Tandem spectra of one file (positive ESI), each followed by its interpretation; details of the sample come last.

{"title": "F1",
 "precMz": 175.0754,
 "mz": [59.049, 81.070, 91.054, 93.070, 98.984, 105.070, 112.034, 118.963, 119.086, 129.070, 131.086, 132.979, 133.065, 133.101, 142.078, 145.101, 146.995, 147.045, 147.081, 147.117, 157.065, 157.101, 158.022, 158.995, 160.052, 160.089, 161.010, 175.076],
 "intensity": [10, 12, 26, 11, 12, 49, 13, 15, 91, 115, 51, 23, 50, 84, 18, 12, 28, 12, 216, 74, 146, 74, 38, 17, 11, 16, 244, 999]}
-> Ion formula C11H11O2+; adduct and structure open. RT = 13.3 min.
Assigned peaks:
  m/z 59.049 C3H7O+ (loss of C8H4O)
  m/z 91.054 C7H7+ (loss of C4H4O2)
  m/z 93.070 C7H9+ (loss of C4H2O2)
  m/z 105.070 C8H9+ (loss of C3H2O2)
  m/z 119.086 C9H11+ (loss of C2O2)
  m/z 129.070 C10H9+ (loss of CH2O2)
  m/z 131.086 C10H11+ (loss of CO2)
  m/z 133.065 C9H9O+ (loss of C2H2O)
  m/z 147.045 C9H7O2+ (loss of C2H4)
  m/z 147.081 C10H11O+ (loss of CO)
  m/z 157.065 C11H9O+ (loss of H2O)
  m/z 175.076 C11H11O2+ precursor

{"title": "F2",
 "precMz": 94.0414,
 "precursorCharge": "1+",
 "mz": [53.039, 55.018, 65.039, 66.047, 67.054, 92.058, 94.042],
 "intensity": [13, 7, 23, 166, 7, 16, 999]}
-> Neutral losses: CO to 66.047. Fragments with one fitting formula: 65.039 C5H5+, 53.039 C4H5+. RT = 13.2 min

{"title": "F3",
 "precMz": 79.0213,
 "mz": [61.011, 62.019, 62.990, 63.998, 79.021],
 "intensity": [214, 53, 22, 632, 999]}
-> [M+H]+ of C2H6OS: Dimethyl sulfoxide, C[S+](C)[O-]. RT = 13.3 min.
Possible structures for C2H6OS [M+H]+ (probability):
  Dimethyl sulfoxide, C[S+](C)[O-], p=0.90
  none of these, p=0.10
Assigned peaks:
  m/z 61.011 C2H5S+ (loss of H2O)
  m/z 79.021 C2H7OS+ precursor

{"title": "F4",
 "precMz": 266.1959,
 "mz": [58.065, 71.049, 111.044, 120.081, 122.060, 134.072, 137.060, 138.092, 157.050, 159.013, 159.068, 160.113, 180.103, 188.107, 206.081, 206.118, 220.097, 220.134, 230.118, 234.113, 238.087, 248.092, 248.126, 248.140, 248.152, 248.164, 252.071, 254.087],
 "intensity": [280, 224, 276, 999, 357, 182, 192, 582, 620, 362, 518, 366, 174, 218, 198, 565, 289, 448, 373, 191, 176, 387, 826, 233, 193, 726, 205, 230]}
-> Fragments with one fitting formula: 120.081 C8H10N+, 58.065 C3H8N+. Often a marker: 120.081 (phenylalanine immonium); isomers are possible. RT = 13.2 min

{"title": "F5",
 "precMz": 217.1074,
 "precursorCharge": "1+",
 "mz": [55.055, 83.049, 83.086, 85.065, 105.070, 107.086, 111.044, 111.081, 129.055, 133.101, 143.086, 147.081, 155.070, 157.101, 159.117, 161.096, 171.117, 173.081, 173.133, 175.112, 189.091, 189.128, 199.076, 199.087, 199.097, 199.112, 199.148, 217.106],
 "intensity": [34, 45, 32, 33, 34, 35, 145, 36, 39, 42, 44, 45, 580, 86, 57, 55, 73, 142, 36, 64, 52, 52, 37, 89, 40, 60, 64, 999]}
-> Formula candidates: C10H17O5+ (score 0.73, explains 46%). If right, neutral C10H16O5, [M+H]+. Assuming C10H17O5+: assigned ions: 199.097 C10H15O4+, 173.081 C8H13O4+, 155.070 C8H11O3+, 129.055 C6H9O3+, 111.081 C7H11O+, 111.044 C6H7O2+, 107.086 C8H11+, 105.070 C8H9+, 85.065 C5H9O+, 83.086 C6H11+, 83.049 C5H7O+, 55.055 C4H7+. RT = 13.2 min

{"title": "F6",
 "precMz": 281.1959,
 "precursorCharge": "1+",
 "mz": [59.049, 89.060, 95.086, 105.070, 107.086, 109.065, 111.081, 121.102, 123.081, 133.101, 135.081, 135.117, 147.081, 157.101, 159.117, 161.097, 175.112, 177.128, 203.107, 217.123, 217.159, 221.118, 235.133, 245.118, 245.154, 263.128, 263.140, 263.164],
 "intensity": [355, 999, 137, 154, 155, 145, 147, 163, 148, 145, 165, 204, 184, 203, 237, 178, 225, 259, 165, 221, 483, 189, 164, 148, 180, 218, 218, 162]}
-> Likely formula C13H28O6 ([M+H]+, ion C13H29O6+). This scan alone may not settle the call. RT = 13.3 min.
Possible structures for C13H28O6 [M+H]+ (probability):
  CC(O)COC(C)COC(C)COCCOCCO (in silico), p=0.05
  CC(CO)OCC(C)OCC(C)OCCOCCO (in silico), p=0.05
  none of these, p=0.90
Assigned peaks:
  m/z 59.049 C3H7O+
  m/z 89.060 C4H9O2+ (loss of C9H20O4)
  m/z 95.086 C7H11+ (loss of C6H18O6)
  m/z 105.070 C8H9+ (loss of C5H20O6)
  m/z 107.086 C8H11+ (loss of C5H18O6)
  m/z 109.065 C7H9O+ (loss of C6H20O5)
  m/z 111.081 C7H11O+ (loss of C6H18O5)
  m/z 121.102 C9H13+ (loss of C4H16O6)
  m/z 123.081 C8H11O+ (loss of C5H18O5)
  m/z 133.101 C10H13+ (loss of C3H16O6)
  m/z 135.081 C9H11O+ (loss of C4H18O5)
  m/z 135.117 C10H15+ (loss of C3H14O6)
  m/z 147.081 C10H11O+ (loss of C3H18O5)
  m/z 177.128 C12H17O+ (loss of CH12O5)

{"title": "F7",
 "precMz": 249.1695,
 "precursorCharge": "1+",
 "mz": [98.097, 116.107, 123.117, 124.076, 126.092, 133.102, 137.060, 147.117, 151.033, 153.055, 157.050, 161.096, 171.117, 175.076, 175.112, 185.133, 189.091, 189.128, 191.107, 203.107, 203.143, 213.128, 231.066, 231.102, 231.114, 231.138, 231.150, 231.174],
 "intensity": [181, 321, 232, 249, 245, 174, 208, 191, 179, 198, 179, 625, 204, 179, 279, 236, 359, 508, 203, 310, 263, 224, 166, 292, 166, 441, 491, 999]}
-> Fragments with one fitting formula: 133.102 C10H13+, 126.092 C7H12NO+, 124.076 C7H10NO+, 116.107 C6H14NO+, 98.097 C6H12N+. RT = 13.1 min

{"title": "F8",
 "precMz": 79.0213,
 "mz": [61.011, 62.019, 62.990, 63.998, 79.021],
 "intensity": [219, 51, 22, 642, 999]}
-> [M+H]+ of C2H6OS: Dimethyl sulfoxide, C[S+](C)[O-]. RT = 13.2 min.
Possible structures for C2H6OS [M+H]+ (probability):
  Dimethyl sulfoxide, C[S+](C)[O-], p=0.90
  none of these, p=0.10
Assigned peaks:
  m/z 61.011 C2H5S+ (loss of H2O)
  m/z 79.021 C2H7OS+ precursor

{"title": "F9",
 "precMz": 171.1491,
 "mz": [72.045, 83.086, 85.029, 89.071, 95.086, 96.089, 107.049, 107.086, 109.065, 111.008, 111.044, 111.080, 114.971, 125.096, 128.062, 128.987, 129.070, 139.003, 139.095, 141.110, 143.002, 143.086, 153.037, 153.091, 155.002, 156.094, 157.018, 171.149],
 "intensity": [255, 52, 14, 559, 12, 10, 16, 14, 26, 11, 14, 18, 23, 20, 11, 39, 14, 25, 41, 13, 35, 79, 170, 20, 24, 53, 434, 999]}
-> Tentatively 3-Cyclohexyl-1,1-dimethylurea, CN(C)C(=O)NC1CCCCC1 or a related isomer (C9H18N2O, [M+H]+). RT = 13.1 min.
Possible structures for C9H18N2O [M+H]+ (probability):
  3-Cyclohexyl-1,1-dimethylurea, CN(C)C(=O)NC1CCCCC1, p=0.28
  none of these, p=0.72
Assigned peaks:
  m/z 72.045 C3H6NO+ (loss of C6H13N)
  m/z 83.086 C6H11+ (loss of C3H8N2O)
  m/z 89.071 C3H9N2O+ (loss of C6H10)
  m/z 171.149 C9H19N2O+ precursor

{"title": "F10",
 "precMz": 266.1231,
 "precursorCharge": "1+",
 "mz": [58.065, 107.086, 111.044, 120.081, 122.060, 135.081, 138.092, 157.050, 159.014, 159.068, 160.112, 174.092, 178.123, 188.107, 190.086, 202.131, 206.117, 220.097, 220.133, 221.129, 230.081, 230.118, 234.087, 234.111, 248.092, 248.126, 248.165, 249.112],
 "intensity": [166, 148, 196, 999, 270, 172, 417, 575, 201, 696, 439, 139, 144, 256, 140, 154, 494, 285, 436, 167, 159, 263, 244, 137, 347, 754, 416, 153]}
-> Fragments with one fitting formula: 160.112 C11H14N+, 135.081 C9H11O+, 122.060 C7H8NO+, 107.086 C8H11+, 58.065 C3H8N+. RT = 13.2 min

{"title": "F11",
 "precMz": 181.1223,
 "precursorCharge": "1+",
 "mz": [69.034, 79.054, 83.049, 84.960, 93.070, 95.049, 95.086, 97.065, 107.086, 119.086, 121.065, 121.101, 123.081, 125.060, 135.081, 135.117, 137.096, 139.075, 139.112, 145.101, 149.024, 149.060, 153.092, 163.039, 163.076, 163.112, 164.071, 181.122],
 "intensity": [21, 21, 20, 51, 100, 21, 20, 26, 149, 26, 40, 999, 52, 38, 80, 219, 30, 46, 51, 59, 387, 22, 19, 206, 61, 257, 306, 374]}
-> Likely formula C11H16O2 ([M+H]+, ion C11H17O2+). RT = 13.3 min.
Possible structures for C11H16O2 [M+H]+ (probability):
  Dihydroactinidiolide, CC1(C)CCCC2(C)OC(=O)C=C12, p=0.11
  none of these, p=0.89
Assigned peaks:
  m/z 93.070 C7H9+ (loss of C4H8O2)
  m/z 107.086 C8H11+ (loss of C3H6O2)
  m/z 121.065 C8H9O+ (loss of C3H8O)
  m/z 121.101 C9H13+ (loss of C2H4O2)
  m/z 123.081 C8H11O+ (loss of C3H6O)
  m/z 135.081 C9H11O+ (loss of C2H6O)
  m/z 135.117 C10H15+ (loss of CH2O2)
  m/z 139.075 C8H11O2+ (loss of C3H6)
  m/z 139.112 C9H15O+ (loss of C2H2O)
  m/z 145.101 C11H13+ (loss of 2 H2O)
  m/z 163.112 C11H15O+ (loss of H2O)
  m/z 181.122 C11H17O2+ precursor

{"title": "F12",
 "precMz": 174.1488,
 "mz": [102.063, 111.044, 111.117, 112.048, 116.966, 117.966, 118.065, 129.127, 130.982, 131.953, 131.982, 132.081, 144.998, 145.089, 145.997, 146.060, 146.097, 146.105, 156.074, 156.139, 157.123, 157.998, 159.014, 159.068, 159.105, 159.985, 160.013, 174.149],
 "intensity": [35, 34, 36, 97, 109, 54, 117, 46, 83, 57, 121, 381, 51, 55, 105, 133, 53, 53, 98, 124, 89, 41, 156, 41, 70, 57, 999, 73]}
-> Tentative composition C9H20NO2+. RT = 13.1 min

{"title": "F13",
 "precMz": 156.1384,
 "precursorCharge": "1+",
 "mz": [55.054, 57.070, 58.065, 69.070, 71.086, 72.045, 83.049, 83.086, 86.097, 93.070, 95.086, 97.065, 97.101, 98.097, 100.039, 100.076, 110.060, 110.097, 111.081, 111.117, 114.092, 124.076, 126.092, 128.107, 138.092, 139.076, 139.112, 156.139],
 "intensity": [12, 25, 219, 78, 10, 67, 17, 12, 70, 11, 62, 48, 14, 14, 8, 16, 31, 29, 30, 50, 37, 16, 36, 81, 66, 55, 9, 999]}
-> Likely formula C9H17NO ([M+H]+, ion C9H18NO+). RT = 13.2 min.
Assigned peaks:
  m/z 55.054 C4H7+ (loss of C5H11NO)
  m/z 57.070 C4H9+ (loss of C5H9NO)
  m/z 58.065 C3H8N+ (loss of C6H10O)
  m/z 69.070 C5H9+ (loss of C4H9NO)
  m/z 71.086 C5H11+ (loss of C4H7NO)
  m/z 72.045 C3H6NO+ (loss of C6H12)
  m/z 83.049 C5H7O+ (loss of C4H11N)
  m/z 83.086 C6H11+ (loss of C3H7NO)
  m/z 86.097 C5H12N+ (loss of C4H6O)
  m/z 93.070 C7H9+ (loss of C2H9NO)
  m/z 95.086 C7H11+ (loss of C2H7NO)
  m/z 97.065 C6H9O+ (loss of C3H9N)
  m/z 97.101 C7H13+ (loss of C2H5NO)
  m/z 98.097 C6H12N+ (loss of C3H6O)
  m/z 100.076 C5H10NO+ (loss of C4H8)
  m/z 110.097 C7H12N+ (loss of C2H6O)
  m/z 111.081 C7H11O+ (loss of C2H7N)
  m/z 111.117 C8H15+ (loss of CH3NO)
  m/z 114.092 C6H12NO+ (loss of C3H6)
  m/z 126.092 C7H12NO+ (loss of C2H6)
  m/z 128.107 C7H14NO+ (loss of C2H4)
  m/z 139.112 C9H15O+ (loss of NH3)
  m/z 156.139 C9H18NO+ precursor

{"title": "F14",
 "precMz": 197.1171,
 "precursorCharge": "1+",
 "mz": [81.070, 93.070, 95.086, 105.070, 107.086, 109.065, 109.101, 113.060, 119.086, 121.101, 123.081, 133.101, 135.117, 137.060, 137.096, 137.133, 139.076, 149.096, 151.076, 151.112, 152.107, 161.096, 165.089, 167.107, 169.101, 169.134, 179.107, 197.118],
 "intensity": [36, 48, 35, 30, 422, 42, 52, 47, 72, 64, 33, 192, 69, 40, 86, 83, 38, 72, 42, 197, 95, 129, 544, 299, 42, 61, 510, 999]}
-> Ion formula C11H17O3+; adduct and structure open. RT = 13.2 min.
Assigned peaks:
  m/z 81.070 C6H9+ (loss of C5H8O3)
  m/z 93.070 C7H9+ (loss of C4H8O3)
  m/z 95.086 C7H11+ (loss of C4H6O3)
  m/z 105.070 C8H9+ (loss of C3H8O3)
  m/z 107.086 C8H11+ (loss of C3H6O3)
  m/z 109.065 C7H9O+ (loss of C4H8O2)
  m/z 109.101 C8H13+ (loss of C3H4O3)
  m/z 113.060 C6H9O2+ (loss of C5H8O)
  m/z 119.086 C9H11+ (loss of C2H6O3)
  m/z 121.101 C9H13+ (loss of C2H4O3)
  m/z 123.081 C8H11O+ (loss of C3H6O2)
  m/z 133.101 C10H13+ (loss of CH2O2 + H2O)
  m/z 135.117 C10H15+ (loss of CH2O3)
  m/z 137.060 C8H9O2+ (loss of C3H8O)
  m/z 137.096 C9H13O+ (loss of C2H4O2)
  m/z 139.076 C8H11O2+ (loss of C3H6O)
  m/z 149.096 C10H13O+ (loss of CH4O2)
  m/z 151.076 C9H11O2+ (loss of C2H6O)
  m/z 151.112 C10H15O+ (loss of CH2O2)
  m/z 161.096 C11H13O+ (loss of 2 H2O)
  m/z 167.107 C10H15O2+ (loss of CH2O)
  m/z 179.107 C11H15O2+ (loss of H2O)
  m/z 197.118 C11H17O3+ precursor

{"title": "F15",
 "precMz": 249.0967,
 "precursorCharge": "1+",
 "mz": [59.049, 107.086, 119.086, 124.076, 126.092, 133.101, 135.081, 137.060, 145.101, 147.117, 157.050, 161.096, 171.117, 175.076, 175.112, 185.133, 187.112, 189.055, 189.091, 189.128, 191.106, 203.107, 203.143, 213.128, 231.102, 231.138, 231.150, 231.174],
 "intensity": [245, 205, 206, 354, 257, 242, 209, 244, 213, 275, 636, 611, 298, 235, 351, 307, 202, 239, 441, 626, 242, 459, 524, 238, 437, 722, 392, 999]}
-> Tentative composition C10H17O7+. Another ion of the same compound would help confirm this. Much of the strong signal is not assigned to this ion. RT = 13.2 min

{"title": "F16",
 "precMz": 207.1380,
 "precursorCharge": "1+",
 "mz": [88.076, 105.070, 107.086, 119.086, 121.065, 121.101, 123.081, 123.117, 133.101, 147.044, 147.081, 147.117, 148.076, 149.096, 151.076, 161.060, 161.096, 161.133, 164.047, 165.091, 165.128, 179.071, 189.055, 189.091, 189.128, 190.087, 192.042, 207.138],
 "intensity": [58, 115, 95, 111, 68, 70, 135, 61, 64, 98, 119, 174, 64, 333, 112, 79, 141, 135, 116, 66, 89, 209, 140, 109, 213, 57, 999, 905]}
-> Ion formula C13H19O2+; adduct and structure open. RT = 13.2 min.
Assigned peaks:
  m/z 105.070 C8H9+ (loss of C5H10O2)
  m/z 107.086 C8H11+ (loss of C5H8O2)
  m/z 119.086 C9H11+ (loss of C4H8O2)
  m/z 121.065 C8H9O+ (loss of C5H10O)
  m/z 121.101 C9H13+ (loss of C4H6O2)
  m/z 123.081 C8H11O+ (loss of C5H8O)
  m/z 123.117 C9H15+ (loss of C4H4O2)
  m/z 133.101 C10H13+ (loss of C3H6O2)
  m/z 147.081 C10H11O+ (loss of C3H8O)
  m/z 147.117 C11H15+ (loss of C2H4O2)
  m/z 149.096 C10H13O+ (loss of C3H6O)
  m/z 151.076 C9H11O2+ (loss of C4H8)
  m/z 161.096 C11H13O+ (loss of C2H6O)
  m/z 161.133 C12H17+ (loss of CH2O2)
  m/z 165.091 C10H13O2+ (loss of C3H6)
  m/z 165.128 C11H17O+ (loss of C2H2O)
  m/z 189.128 C13H17O+ (loss of H2O)
  m/z 207.138 C13H19O2+ precursor

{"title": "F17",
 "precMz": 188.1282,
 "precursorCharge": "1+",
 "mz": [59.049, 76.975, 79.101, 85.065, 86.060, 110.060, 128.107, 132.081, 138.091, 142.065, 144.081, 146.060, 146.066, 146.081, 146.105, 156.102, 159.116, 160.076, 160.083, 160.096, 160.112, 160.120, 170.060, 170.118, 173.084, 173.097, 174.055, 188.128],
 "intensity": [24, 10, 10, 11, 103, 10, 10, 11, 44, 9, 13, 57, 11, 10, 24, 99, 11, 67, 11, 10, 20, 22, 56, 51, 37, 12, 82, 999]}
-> Ion formula C9H18NO3+; adduct and structure open. May be an in-source fragment. RT = 13.1 min

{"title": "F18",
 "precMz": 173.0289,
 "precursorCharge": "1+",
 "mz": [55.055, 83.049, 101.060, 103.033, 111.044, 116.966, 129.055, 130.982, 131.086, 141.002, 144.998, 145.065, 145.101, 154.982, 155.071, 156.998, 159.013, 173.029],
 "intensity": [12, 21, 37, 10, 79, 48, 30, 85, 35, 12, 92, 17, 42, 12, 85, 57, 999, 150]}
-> No annotation. RT = 13.3 min

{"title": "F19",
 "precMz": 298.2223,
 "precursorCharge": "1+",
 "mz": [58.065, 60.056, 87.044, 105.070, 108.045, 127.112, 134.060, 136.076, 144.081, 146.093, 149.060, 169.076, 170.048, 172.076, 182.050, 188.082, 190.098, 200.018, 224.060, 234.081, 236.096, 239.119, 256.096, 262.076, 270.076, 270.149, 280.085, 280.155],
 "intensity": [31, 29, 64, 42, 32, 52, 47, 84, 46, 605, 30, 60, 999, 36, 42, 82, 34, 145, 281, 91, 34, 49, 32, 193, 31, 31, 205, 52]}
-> Tentative composition C13H32NO6+. Another ion of the same compound would help confirm this. RT = 13.3 min

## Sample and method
Instrument: Q Exactive HF
Study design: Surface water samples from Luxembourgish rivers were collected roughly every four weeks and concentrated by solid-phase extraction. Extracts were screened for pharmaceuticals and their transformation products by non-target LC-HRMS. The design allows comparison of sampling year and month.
Setting: river, Luxembourg monitoring
Extract: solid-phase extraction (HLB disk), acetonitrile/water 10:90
Method: LC-HRMS Q Exactive HF, positive mode
Material: river surface water
Dataset: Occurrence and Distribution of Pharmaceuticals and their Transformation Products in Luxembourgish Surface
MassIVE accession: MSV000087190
